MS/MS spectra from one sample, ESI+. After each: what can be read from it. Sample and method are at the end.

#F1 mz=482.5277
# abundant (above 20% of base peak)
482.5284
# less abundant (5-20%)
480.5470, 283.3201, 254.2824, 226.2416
Ion formula probably C32H68NO+. A better scan would help confirm this. Eluted at 13.0 min.

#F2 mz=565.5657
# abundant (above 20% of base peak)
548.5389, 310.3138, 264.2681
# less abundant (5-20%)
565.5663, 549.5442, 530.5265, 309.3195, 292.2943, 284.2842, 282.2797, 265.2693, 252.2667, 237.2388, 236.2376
Tentatively N-[2-(hexadecanoylamino)ethyl]octadecanamide, CCCCCCCCCCCCCCCCCC(=O)NCCNC(=O)CCCCCCCCCCCCCCC or a related isomer (C36H72N2O2, [M+H]+). A better scan would help confirm this. Confidence 0.68. Eluted at 13.1 min.
Possible structures for C36H72N2O2 [M+H]+ (probability): N-[2-(hexadecanoylamino)ethyl]octadecanamide, CCCCCCCCCCCCCCCCCC(=O)NCCNC(=O)CCCCCCCCCCCCCCC 68% | something else 32%
Peak formulas, by exact mass: 236.2376: C16H30N+ | 252.2667: C17H34N+ | 264.2681: C18H34N+ | 282.2797: C18H36NO+ | 530.5265: C36H68NO+ loss of H2O + NH3 | 548.5389: C36H70NO2+ loss of NH3 | 565.5663: C36H73N2O2+ precursor

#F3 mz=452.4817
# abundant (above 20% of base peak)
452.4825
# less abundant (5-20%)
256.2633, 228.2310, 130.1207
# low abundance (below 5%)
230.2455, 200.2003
C30H62NO+; most likely C30H61NO as [M+H]+. No structure assigned. Confidence 0.76. Eluted at 13.1 min.
Possible structures for C30H61NO [M+H]+ (probability): N-octadecyldodecanamide, CCCCCCCCCCCCCCCCCCNC(=O)CCCCCCCCCCC 14% | N-hexadecyltetradecanamide, CCCCCCCCCCCCCCCCNC(=O)CCCCCCCCCCCCC 12% | something else 74%
Peak formulas, by exact mass: 200.2003: C12H26NO+ | 228.2310: C14H30NO+ | 256.2633: C16H34NO+ | 452.4825: C30H62NO+ precursor

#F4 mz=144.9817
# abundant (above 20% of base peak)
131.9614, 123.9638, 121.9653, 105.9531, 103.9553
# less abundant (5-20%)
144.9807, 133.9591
Reads as inorganic or metal-containing ion. Confidence 0.80. Eluted at 13.2 min.

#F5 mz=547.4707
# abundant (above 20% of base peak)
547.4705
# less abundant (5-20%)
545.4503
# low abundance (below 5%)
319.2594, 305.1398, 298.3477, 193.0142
Ion formula probably C33H64NaO4+. This ion alone may not settle the call. Eluted at 13.4 min.

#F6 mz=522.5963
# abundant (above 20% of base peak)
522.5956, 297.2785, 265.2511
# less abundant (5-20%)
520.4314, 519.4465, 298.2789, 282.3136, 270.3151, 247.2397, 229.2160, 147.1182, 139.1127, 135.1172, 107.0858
Ion formula probably C36H76N+. A better scan would help confirm this. Eluted at 13.4 min.

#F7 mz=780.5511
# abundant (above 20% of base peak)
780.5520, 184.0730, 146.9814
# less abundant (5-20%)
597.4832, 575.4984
Ion formula probably C42H80NNaO8P+. Class: Glycerophospholipids. Confidence 0.62. Eluted at 13.6 min.
Peak formulas, by exact mass: 146.9814: C2H5NaO4P+ | 575.4984: C35H68NaO4+ | 780.5520: C42H80NNaO8P+ precursor

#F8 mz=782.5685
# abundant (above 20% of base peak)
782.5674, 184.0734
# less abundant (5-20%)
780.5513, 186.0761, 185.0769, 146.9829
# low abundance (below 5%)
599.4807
Ion formula probably C44H81NO8P+. Class: Glycerophospholipids. Confidence 0.70. Eluted at 13.7 min.
Peak formulas, by exact mass: 184.0734: C5H15NO4P+ | 782.5674: C44H81NO8P+ precursor

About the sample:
Acquired on: maXis
Study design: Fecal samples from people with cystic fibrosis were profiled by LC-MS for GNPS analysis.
Run type: standard
Title: CF Fecal study
